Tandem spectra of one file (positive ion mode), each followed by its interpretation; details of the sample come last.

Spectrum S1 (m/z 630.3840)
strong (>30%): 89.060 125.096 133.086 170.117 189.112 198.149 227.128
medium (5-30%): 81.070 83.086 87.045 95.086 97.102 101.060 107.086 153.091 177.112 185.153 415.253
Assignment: Tentative composition C32H56NO11+. This ion alone may not settle the call. (p = 0.59). tR 4.9 min.
Peak assignments: 81.070: C6H9+; 83.086: C6H11+; 87.045: C4H7O2+; 89.060: C4H9O2+; 95.086: C7H11+; 97.102: C7H13+; 101.060: C5H9O2+; 107.086: C8H11+; 125.096: C8H13O+; 153.091: C9H13O2+; 170.117: C9H16NO2+; 185.153: C11H21O2+; 189.112: C9H17O4+; 198.149: C11H20NO2+; 227.128: C12H19O4+; 415.253: C18H39O10+

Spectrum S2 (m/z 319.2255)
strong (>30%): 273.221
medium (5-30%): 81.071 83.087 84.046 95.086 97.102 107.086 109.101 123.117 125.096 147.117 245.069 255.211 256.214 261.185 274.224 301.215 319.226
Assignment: Likely formula C20H30O3 ([M+H]+, ion C20H31O3+). (p = 0.88). tR 4.9 min.
Peak assignments: 95.086: C7H11+; 97.102: C7H13+; 107.086: C8H11+; 109.101: C8H13+; 123.117: C9H15+ (C11H16O3 lost); 125.096: C8H13O+ (C12H18O2 lost); 147.117: C11H15+ (C9H16O3 lost); 255.211: C19H27+ (CH2O2 + H2O lost); 261.185: C17H25O2+ (C3H6O lost); 273.221: C19H29O+ (CH2O2 lost); 319.226: C20H31O3+ precursor
Ranked candidates: Isosteviol, CC12CCC3C(CCC4C(C)(C(=O)O)CCCC34C)(CC1=O)C2 as [M+H]+ 22%; Steviol, C=C1CC23CCC4C(C)(C(=O)O)CCCC4(C)C2CCC1(O)C3 as [M+H]+ 15%; C=C1CCC2C(C)(C(=O)O)CCCC2(C)C1CCC(=CCO)CO as [M+H-H2O]+ 4%; not listed 59%

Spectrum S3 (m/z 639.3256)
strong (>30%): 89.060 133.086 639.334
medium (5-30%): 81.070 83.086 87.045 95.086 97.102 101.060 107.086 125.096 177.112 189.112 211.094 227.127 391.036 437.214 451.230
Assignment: By mass alone: 107.086 C8H11+, 101.060 C5H9O2+, 97.102 C7H13+, 95.086 C7H11+, 89.060 C4H9O2+, 87.045 C4H7O2+, 83.086 C6H11+, 81.070 C6H9+. Possible markers: 89.060 (polyethylene glycol unit). tR 5.0 min.

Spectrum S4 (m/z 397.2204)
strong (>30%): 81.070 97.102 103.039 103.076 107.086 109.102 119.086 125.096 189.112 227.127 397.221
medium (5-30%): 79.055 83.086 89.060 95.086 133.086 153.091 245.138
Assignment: Tentative formulas, best first: C21H33O7+, score 0.34. By mass alone: 119.086 C9H11+, 109.102 C8H13+, 107.086 C8H11+, 103.076 C5H11O2+, 103.039 C4H7O3+, 97.102 C7H13+, 95.086 C7H11+, 89.060 C4H9O2+, 83.086 C6H11+, 81.070 C6H9+, 79.055 C6H7+. Possible markers: 89.060 (polyethylene glycol unit). tR 4.9 min.

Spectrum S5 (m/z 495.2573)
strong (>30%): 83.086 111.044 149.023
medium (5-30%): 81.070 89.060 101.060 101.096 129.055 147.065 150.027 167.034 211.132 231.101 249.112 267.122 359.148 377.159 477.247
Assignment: Likely formula C26H38O9 ([M+H]+, ion C26H39O9+). (p = 0.88). tR 5.0 min.
Peak assignments: 81.070: C6H9+; 83.086: C6H11+; 89.060: C4H9O2+; 101.060: C5H9O2+; 101.096: C6H13O+; 111.044: C6H7O2+; 129.055: C6H9O3+; 147.065: C6H11O4+; 149.023: C8H5O3+; 167.034: C8H7O4+; 211.132: C12H19O3+; 231.101: C14H15O3+; 249.112: C14H17O4+; 267.122: C14H19O5+; 377.159: C20H25O7+ (C6H14O2 lost); 477.247: C26H37O8+ (H2O lost)
Ranked candidates for C26H38O9 [M+H]+: O=C(O)CCCCC(=O)OCCCCCCOC(=O)c1ccc(C(=O)OCCCCCCO)cc1 14%; not listed 86%

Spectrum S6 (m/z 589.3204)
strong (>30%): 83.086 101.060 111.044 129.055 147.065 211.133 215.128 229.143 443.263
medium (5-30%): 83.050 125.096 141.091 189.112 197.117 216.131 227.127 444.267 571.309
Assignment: Tentative composition C29H49O12+. tR 5.0 min.
Peak assignments: 83.050: C5H7O+; 83.086: C6H11+; 101.060: C5H9O2+; 111.044: C6H7O2+; 125.096: C8H13O+; 129.055: C6H9O3+; 141.091: C8H13O2+; 147.065: C6H11O4+; 189.112: C9H17O4+; 197.117: C11H17O3+; 211.133: C12H19O3+; 215.128: C11H19O4+; 227.127: C12H19O4+; 229.143: C12H21O4+; 443.263: C23H39O8+ (C6H10O4 lost)

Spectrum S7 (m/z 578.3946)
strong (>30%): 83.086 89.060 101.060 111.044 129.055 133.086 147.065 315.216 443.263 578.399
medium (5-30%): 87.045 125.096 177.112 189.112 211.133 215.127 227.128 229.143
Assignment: By mass alone: 111.044 C6H7O2+, 101.060 C5H9O2+, 89.060 C4H9O2+, 87.045 C4H7O2+, 83.086 C6H11+. Possible markers: 89.060 (polyethylene glycol unit). tR 5.0 min.

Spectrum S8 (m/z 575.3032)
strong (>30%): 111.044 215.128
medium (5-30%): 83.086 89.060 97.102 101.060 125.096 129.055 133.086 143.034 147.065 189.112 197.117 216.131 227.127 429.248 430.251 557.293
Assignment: Tentative composition C28H47O12+. This ion alone may not settle the call. (p = 0.74). tR 4.9 min.
Peak assignments: 83.086: C6H11+; 89.060: C4H9O2+; 97.102: C7H13+; 101.060: C5H9O2+; 111.044: C6H7O2+; 125.096: C8H13O+; 129.055: C6H9O3+; 143.034: C6H7O4+; 147.065: C6H11O4+; 189.112: C9H17O4+; 197.117: C11H17O3+; 215.128: C11H19O4+; 227.127: C12H19O4+; 429.248: C22H37O8+ (C6H10O4 lost)

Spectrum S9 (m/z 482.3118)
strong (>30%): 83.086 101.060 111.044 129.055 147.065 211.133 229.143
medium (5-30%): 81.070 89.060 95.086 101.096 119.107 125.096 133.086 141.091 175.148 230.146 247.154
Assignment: Tentative composition C26H44NO7+. (p = 0.79). tR 5.0 min.
Peak assignments: 81.070: C6H9+; 83.086: C6H11+; 95.086: C7H11+; 101.060: C5H9O2+; 101.096: C6H13O+; 111.044: C6H7O2+; 119.107: C6H15O2+; 125.096: C8H13O+; 129.055: C6H9O3+; 141.091: C8H13O2+; 147.065: C6H11O4+; 175.148: C13H19+; 211.133: C12H19O3+; 229.143: C12H21O4+; 247.154: C12H23O5+

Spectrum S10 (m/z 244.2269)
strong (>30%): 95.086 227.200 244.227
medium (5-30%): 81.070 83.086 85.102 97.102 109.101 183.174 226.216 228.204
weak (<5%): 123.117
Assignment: Tentatively N-lauroylethanolamine, CCCCCCCCCCCC(=O)NCCO or a related isomer (C14H29NO2, [M+H]+). (p = 0.52). tR 5.0 min.
Peak assignments: 81.070: C6H9+ (C8H21NO2 lost); 83.086: C6H11+ (C8H19NO2 lost); 85.102: C6H13+ (C8H17NO2 lost); 95.086: C7H11+ (C7H19NO2 lost); 97.102: C7H13+ (C7H17NO2 lost); 109.101: C8H13+ (C6H17NO2 lost); 123.117: C9H15+ (C5H15NO2 lost); 183.174: C12H23O+ (C2H7NO lost); 226.216: C14H28NO+ (H2O lost); 227.200: C14H27O2+ (NH3 lost); 244.227: C14H30NO2+ precursor
Ranked candidates for C14H29NO2 [M+H]+: N-lauroylethanolamine, CCCCCCCCCCCC(=O)NCCO 52%; N-(3-hydroxypropyl)undecanamide, CCCCCCCCCCC(=O)NCCCO 11%; 2-aminoethyl dodecanoate, CCCCCCCCCCCC(=O)OCCN 5%; not listed 32%

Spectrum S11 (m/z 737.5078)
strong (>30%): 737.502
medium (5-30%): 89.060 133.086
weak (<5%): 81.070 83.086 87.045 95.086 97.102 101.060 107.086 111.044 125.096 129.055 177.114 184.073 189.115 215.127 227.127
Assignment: By mass alone: 129.055 C6H9O3+, 111.044 C6H7O2+, 107.086 C8H11+, 101.060 C5H9O2+, 97.102 C7H13+, 95.086 C7H11+, 89.060 C4H9O2+, 87.045 C4H7O2+, 83.086 C6H11+, 81.070 C6H9+. Possible markers: 89.060 (polyethylene glycol unit). tR 5.0 min.

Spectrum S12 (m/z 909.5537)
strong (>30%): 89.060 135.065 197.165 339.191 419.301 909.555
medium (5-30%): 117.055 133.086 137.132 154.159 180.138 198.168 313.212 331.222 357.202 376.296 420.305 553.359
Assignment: Tentative composition C56H77O10+. This ion alone may not settle the call. Some main peaks are unassigned, so the spectrum may be mixed. tR 4.9 min.

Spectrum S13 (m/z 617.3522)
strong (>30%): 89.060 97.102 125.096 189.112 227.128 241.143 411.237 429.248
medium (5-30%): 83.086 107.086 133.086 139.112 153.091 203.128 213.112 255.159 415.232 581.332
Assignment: Tentative composition C31H53O12+. tR 5.0 min.
Peak assignments: 83.086: C6H11+; 89.060: C4H9O2+; 97.102: C7H13+; 107.086: C8H11+; 125.096: C8H13O+; 139.112: C9H15O+; 153.091: C9H13O2+; 189.112: C9H17O4+; 203.128: C10H19O4+; 213.112: C11H17O4+; 227.128: C12H19O4+; 241.143: C13H21O4+; 255.159: C14H23O4+; 411.237: C22H35O7+; 415.232: C21H35O8+; 429.248: C22H37O8+ (C9H16O4 lost); 581.332: C31H49O10+ (2 H2O lost)

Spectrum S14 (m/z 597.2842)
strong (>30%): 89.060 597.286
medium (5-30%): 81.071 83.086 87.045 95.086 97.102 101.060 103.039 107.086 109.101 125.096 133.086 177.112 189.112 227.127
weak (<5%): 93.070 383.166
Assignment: Likely formula C28H46O12 ([M+Na]+, ion C28H46NaO12+). This ion alone may not settle the call. (p = 0.80). tR 4.9 min.
Peak assignments: 81.071: C6H9+; 83.086: C6H11+; 87.045: C4H7O2+; 89.060: C4H9O2+; 93.070: C7H9+; 95.086: C7H11+; 97.102: C7H13+; 101.060: C5H9O2+; 103.039: C4H7O3+; 107.086: C8H11+; 109.101: C8H13+; 125.096: C8H13O+; 189.112: C9H17O4+; 227.127: C12H19O4+; 383.166: C17H28NaO8+; 597.286: C28H46NaO12+ precursor

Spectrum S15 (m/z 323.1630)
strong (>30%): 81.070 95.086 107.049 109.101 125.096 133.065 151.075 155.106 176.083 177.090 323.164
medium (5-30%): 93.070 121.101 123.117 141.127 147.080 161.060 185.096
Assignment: Tentative formulas, best first: C21H23O3+, score 0.60. Assuming C21H23O3+: assigned ions: 185.096 C13H13O+, 177.090 C11H13O2+, 161.060 C10H9O2+, 155.106 C9H15O2+, 151.075 C9H11O2+, 147.080 C10H11O+, 141.127 C9H17O+, 133.065 C9H9O+, 125.096 C8H13O+, 123.117 C9H15+, 121.101 C9H13+, 109.101 C8H13+, 107.049 C7H7O+, 95.086 C7H11+, 93.070 C7H9+, 81.070 C6H9+. tR 5.0 min.

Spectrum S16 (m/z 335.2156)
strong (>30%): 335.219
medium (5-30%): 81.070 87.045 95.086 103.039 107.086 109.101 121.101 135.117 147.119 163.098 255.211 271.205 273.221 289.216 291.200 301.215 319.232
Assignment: By mass alone: 135.117 C10H15+, 121.101 C9H13+, 109.101 C8H13+, 107.086 C8H11+, 103.039 C4H7O3+, 95.086 C7H11+, 87.045 C4H7O2+, 81.070 C6H9+. tR 4.9 min.

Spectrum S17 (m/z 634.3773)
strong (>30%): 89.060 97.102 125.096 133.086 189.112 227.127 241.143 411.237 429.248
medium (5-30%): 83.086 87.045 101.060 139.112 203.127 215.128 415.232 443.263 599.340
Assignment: Tentative composition C31H56NO12+. tR 5.0 min.
Peak assignments: 83.086: C6H11+; 87.045: C4H7O2+; 89.060: C4H9O2+; 97.102: C7H13+; 101.060: C5H9O2+; 125.096: C8H13O+; 139.112: C9H15O+; 189.112: C9H17O4+; 203.127: C10H19O4+; 215.128: C11H19O4+; 227.127: C12H19O4+; 241.143: C13H21O4+; 411.237: C22H35O7+; 415.232: C21H35O8+; 429.248: C22H37O8+; 443.263: C23H39O8+ (C8H17NO4 lost)

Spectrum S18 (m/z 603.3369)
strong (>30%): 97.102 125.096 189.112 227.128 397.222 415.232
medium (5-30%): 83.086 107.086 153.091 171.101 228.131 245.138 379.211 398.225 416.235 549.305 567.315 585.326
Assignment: Tentative composition C30H51O12+. tR 4.9 min.
Peak assignments: 83.086: C6H11+; 97.102: C7H13+; 107.086: C8H11+; 125.096: C8H13O+; 153.091: C9H13O2+; 171.101: C9H15O3+; 189.112: C9H17O4+; 227.128: C12H19O4+; 245.138: C12H21O5+; 379.211: C21H31O6+; 397.222: C21H33O7+; 415.232: C21H35O8+ (C9H16O4 lost); 549.305: C30H45O9+ (3 H2O lost); 567.315: C30H47O10+ (2 H2O lost); 585.326: C30H49O11+ (H2O lost)

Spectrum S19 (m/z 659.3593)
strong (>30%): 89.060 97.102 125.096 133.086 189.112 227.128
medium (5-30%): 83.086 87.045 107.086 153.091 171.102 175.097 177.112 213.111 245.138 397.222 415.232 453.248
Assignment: Tentative composition C31H56NaO13+. The call may need more than this one scan. (p = 0.73). tR 4.9 min.
Peak assignments: 83.086: C6H11+; 87.045: C4H7O2+; 89.060: C4H9O2+; 97.102: C7H13+; 107.086: C8H11+; 125.096: C8H13O+; 153.091: C9H13O2+; 171.102: C9H15O3+; 175.097: C8H15O4+; 189.112: C9H17O4+; 213.111: C11H17O4+; 227.128: C12H19O4+; 453.248: C22H38NaO8+

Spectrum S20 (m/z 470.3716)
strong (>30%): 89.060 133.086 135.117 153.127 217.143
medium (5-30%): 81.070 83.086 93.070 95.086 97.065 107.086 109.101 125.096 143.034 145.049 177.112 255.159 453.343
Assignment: Likely formula C23H48O8 ([M+NH4]+, ion C23H52NO8+). A better scan would help confirm this. (p = 0.78). tR 4.9 min.
Peak assignments: 81.070: C6H9+; 83.086: C6H11+; 89.060: C4H9O2+; 93.070: C7H9+; 95.086: C7H11+; 97.065: C6H9O+; 107.086: C8H11+; 109.101: C8H13+; 125.096: C8H13O+; 135.117: C10H15+; 143.034: C6H7O4+; 145.049: C6H9O4+; 153.127: C10H17O+; 217.143: C11H21O4+; 255.159: C14H23O4+; 453.343: C23H49O8+ (NH3 lost)
Ranked candidates for C23H48O8 [M+NH4]+: CCCCCCCCCOCCOCCOCCOCCOCCOCCOCCO 44%; not listed 56%

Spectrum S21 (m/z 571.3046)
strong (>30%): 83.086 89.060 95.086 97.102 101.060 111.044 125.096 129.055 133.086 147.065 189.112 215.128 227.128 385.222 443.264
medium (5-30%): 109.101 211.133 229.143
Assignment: Tentative formulas, best first: C28H47N2O8S+, score 0.17. By mass alone: 111.044 C6H7O2+, 109.101 C8H13+, 101.060 C5H9O2+, 97.102 C7H13+, 95.086 C7H11+, 89.060 C4H9O2+, 83.086 C6H11+. Possible markers: 89.060 (polyethylene glycol unit). tR 5.0 min.

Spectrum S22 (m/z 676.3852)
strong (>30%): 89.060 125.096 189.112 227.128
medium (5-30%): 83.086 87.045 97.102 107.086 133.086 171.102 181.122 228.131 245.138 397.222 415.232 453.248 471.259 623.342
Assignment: By mass alone: 107.086 C8H11+, 97.102 C7H13+, 89.060 C4H9O2+, 87.045 C4H7O2+, 83.086 C6H11+. Possible markers: 89.060 (polyethylene glycol unit). tR 4.9 min.

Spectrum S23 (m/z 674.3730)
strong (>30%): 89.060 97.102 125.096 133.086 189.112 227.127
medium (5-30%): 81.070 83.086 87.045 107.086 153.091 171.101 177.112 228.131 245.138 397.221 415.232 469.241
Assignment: By mass alone: 107.086 C8H11+, 97.102 C7H13+, 89.060 C4H9O2+, 87.045 C4H7O2+, 83.086 C6H11+, 81.070 C6H9+. Possible markers: 89.060 (polyethylene glycol unit). tR 5.0 min.

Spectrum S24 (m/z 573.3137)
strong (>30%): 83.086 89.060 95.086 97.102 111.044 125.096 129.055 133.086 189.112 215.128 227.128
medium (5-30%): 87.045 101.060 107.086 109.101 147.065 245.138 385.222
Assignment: Tentative formulas, best first: C26H45N4O10+, score 0.11. By mass alone: 111.044 C6H7O2+, 109.101 C8H13+, 107.086 C8H11+, 101.060 C5H9O2+, 97.102 C7H13+, 95.086 C7H11+, 89.060 C4H9O2+, 87.045 C4H7O2+, 83.086 C6H11+. Possible markers: 89.060 (polyethylene glycol unit). tR 4.9 min.

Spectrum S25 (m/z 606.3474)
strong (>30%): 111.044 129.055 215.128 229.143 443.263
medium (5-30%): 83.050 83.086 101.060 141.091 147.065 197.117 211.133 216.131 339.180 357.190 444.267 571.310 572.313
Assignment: Tentative composition C29H52NO12+. tR 5.0 min.
Peak assignments: 83.050: C5H7O+; 83.086: C6H11+; 101.060: C5H9O2+; 111.044: C6H7O2+; 129.055: C6H9O3+; 141.091: C8H13O2+; 147.065: C6H11O4+; 197.117: C11H17O3+; 211.133: C12H19O3+; 215.128: C11H19O4+; 229.143: C12H21O4+; 339.180: C18H27O6+; 357.190: C18H29O7+; 443.263: C23H39O8+ (C6H13NO4 lost); 571.310: C29H47O11+ (H2O + NH3 lost)

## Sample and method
Source given for the study: environmental samples
Instrument: Q Exactive
Study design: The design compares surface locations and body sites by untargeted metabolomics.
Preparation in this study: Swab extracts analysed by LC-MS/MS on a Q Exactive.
Run details: material: car surface swab
Data set: MS Human habitat Group 3
